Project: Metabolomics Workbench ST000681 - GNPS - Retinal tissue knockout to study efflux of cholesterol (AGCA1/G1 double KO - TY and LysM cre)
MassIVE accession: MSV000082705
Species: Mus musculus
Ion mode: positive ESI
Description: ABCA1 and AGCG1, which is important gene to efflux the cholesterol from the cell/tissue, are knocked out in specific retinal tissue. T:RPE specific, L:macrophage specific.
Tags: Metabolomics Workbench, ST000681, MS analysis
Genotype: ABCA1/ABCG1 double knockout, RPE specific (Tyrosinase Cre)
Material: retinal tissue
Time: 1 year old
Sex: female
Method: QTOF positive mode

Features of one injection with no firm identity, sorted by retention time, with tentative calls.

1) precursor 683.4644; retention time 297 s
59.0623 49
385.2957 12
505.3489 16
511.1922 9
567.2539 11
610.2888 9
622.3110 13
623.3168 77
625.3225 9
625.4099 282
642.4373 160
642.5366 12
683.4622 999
Best ion formula, uncertain: C36H69NaO8P+. Another ion of the same compound would help confirm this.

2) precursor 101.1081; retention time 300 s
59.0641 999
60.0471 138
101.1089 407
Likely formula C5H12N2 ([M+H]+, ion C5H13N2+). Some main peaks are unassigned, so the spectrum may be mixed.

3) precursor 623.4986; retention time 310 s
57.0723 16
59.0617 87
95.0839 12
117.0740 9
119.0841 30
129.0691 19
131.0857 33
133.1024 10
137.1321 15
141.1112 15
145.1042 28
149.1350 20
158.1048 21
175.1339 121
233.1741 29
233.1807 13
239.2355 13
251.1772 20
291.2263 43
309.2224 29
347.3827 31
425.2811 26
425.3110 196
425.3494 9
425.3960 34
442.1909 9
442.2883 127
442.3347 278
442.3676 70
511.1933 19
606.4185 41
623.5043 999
Fragments with one fitting formula: 137.1321 C10H17+, 131.0857 C10H11+, 129.0691 C10H9+.

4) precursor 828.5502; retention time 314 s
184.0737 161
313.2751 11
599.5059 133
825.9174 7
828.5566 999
Best ion formula, uncertain: C48H79NO8P+. This scan alone may not settle the call.
Assigned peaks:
- 184.0737 = C5H15NO4P+
- 313.2751 = C19H37O3+
- 828.5566 = C48H79NO8P+ (precursor)

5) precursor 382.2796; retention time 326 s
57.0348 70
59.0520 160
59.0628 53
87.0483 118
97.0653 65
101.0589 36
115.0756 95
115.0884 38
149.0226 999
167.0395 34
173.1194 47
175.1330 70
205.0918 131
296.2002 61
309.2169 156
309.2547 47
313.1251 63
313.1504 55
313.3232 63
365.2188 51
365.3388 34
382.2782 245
Fragments with one fitting formula: 115.0756 C6H11O2+, 97.0653 C6H9O+.

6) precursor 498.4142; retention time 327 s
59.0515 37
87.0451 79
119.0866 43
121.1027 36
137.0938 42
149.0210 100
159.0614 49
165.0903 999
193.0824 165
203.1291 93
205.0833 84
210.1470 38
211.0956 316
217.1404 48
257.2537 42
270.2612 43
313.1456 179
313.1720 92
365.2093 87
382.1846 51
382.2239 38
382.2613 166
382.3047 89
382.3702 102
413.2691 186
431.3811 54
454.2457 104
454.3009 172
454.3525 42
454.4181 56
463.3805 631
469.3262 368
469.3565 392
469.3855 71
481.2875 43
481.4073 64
Best ion formula, uncertain: C29H56NO5+. This scan alone may not settle the call.

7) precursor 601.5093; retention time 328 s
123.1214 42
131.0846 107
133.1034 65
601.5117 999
Best ion formula, uncertain: C41H65N2O+.
Chance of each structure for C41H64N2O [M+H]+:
- Cc1ccc(C2=CCC3(C)C(CCC4(C)C3CCC3C5C(C(C)C)CCC5(C(=O)NCCN(C)C)CCC34C)C2(C)C)cc1 (43%)
- other (57%)
Assigned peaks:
- 131.0846 = C10H11+
- 601.5117 = C41H65N2O+ (precursor)

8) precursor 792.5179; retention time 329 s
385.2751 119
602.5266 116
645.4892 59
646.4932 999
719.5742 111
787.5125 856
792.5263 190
A weak lead: PS O-38:7, C44H74NO9P, [M+H]+.
Assigned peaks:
- 385.2751 = C25H37O3+
- 645.4892 = C43H65O4+ loss of CH10NO5P
- 646.4932 = C39H69NO4P+ loss of C5H6O5

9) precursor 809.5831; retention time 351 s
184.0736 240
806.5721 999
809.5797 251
Best ion formula, uncertain: C45H82N2O8P+. Some main peaks are unassigned, so the spectrum may be mixed.

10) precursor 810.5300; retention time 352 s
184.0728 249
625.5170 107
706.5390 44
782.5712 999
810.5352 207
Best ion formula, uncertain: C44H77NO10P+. Some main peaks are unassigned, so the spectrum may be mixed.

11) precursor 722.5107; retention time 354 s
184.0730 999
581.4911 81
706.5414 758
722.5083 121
Best ion formula, uncertain: C41H73NO7P+. Likely class: Glycerophospholipids.
Assigned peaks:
- 184.0730 = C5H15NO4P+
- 581.4911 = C39H65O3+ loss of C2H8NO4P
- 722.5083 = C41H73NO7P+ (precursor)

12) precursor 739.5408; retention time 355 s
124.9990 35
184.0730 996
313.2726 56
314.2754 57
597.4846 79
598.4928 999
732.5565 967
A weak lead: SM 36:5;O3, C41H75N2O7P, [M+H]+.
Assigned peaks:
- 184.0730 = C5H15NO4P+
- 313.2726 = C19H37O3+
- 598.4928 = C35H69NO4P+ loss of C6H7NO3

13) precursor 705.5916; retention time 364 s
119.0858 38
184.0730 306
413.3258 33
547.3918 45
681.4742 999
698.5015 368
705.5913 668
Composition C39H82N2O6P+; not identified further. Some main peaks are unassigned, so the spectrum may be mixed.

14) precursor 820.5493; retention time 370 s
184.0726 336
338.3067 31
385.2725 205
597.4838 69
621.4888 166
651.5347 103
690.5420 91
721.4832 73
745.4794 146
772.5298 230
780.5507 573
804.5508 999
Best ion formula, uncertain: C46H79NO9P+.
Assigned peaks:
- 184.0726 = C5H15NO4P+
- 621.4888 = C41H65O4+ loss of C5H14NO5P
- 745.4794 = C43H70O8P+ loss of C3H9NO
- 772.5298 = C45H75NO7P+ loss of CH4O2

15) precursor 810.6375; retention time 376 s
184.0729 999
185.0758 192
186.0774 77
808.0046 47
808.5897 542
Best ion formula, uncertain: C47H89NO7P+. Likely class: Glycerophospholipids.
Assigned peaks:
- 184.0729 = C5H15NO4P+

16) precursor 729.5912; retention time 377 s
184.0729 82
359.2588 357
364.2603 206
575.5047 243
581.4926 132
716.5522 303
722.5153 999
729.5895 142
Best ion formula, uncertain: C41H82N2O6P+. Some main peaks are unassigned, so the spectrum may be mixed.
